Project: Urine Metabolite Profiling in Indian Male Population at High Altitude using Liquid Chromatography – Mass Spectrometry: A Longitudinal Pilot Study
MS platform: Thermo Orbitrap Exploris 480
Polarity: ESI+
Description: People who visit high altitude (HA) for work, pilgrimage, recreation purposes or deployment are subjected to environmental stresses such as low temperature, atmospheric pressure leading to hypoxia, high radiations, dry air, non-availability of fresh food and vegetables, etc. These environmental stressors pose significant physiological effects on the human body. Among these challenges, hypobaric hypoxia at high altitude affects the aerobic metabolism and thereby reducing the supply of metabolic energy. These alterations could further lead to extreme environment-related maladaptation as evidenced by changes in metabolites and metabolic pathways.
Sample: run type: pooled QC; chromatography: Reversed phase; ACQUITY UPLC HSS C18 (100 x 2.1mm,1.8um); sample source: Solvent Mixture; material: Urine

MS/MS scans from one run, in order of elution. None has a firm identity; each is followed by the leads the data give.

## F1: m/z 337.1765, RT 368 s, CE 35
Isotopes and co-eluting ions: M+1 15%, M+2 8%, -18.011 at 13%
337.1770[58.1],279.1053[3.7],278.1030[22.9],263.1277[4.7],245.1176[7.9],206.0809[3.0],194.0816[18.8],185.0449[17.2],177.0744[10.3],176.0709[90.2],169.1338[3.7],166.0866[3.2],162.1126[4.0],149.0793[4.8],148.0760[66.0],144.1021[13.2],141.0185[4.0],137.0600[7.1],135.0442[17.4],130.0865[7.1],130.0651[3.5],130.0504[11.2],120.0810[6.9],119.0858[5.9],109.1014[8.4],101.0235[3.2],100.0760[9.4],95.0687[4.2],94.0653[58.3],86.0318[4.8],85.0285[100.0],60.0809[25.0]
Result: Ion C17H25N2O5+, likely [M+H]+ of C17H24N2O5; structure open. (p = 0.83).
Annotated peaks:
- m/z 60.0809 C3H10N+
- m/z 85.0285 C4H5O2+
- m/z 94.0653 C6H8N+
- m/z 100.0760 C5H10NO+
- m/z 109.1014 C8H13+
- m/z 119.0858 C9H11+
- m/z 120.0810 C8H10N+
- m/z 130.0504 C5H8NO3+
- m/z 130.0865 C6H12NO2+
- m/z 135.0442 C8H7O2+
- m/z 137.0600 C8H9O2+
- m/z 141.0185 C6H5O4+
- m/z 144.1021 C7H14NO2+
- m/z 148.0760 C9H10NO+
- m/z 162.1126 C7H16NO3+
- m/z 176.0709 C10H10NO2+
- m/z 185.0449 C8H9O5+
- m/z 194.0816 C10H12NO3+
- m/z 245.1176 C15H17O3+ loss of C2H8N2O2
- m/z 263.1277 C15H19O4+ loss of C2H6N2O
- m/z 278.1030 C14H16NO5+ loss of C3H9N
- m/z 337.1770 precursor
Candidates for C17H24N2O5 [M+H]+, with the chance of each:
- C[N+](C)(C)CC(CC(=O)[O-])OC(=O)CCC(=O)Nc1ccccc1 (in silico) (0.18)
- something else (0.82)

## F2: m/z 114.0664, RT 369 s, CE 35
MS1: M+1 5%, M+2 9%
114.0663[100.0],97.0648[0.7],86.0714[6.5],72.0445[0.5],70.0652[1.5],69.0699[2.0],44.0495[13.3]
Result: Tentatively Creatinine, CN1CC(=O)NC1=N or a related isomer (C4H7N3O, [M+H]+). (p = 0.67).
Annotated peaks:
- m/z 44.0495 C2H6N+ loss of C2H2N2O
- m/z 86.0714 C3H8N3+ loss of CO
- m/z 114.0663 precursor
Candidates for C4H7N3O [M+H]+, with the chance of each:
- Creatinine, CN1CC(=O)NC1=N (0.41)
- something else (0.59)

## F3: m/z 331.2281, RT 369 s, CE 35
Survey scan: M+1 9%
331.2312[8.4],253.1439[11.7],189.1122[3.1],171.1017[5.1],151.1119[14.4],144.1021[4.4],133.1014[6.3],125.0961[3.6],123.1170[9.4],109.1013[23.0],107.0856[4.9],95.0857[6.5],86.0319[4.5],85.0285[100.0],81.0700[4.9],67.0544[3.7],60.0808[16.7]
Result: Fragments with one fitting formula: 171.1017 C9H15O3+, 151.1119 C10H15O+, 133.1014 C10H13+, 123.1170 C9H15+, 109.1013 C8H13+, 95.0857 C7H11+, 85.0285 C4H5O2+, 60.0808 C3H10N+. Often a marker: 85.0285 (the acylcarnitine marker); isomers are possible. Formula: undetermined. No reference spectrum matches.
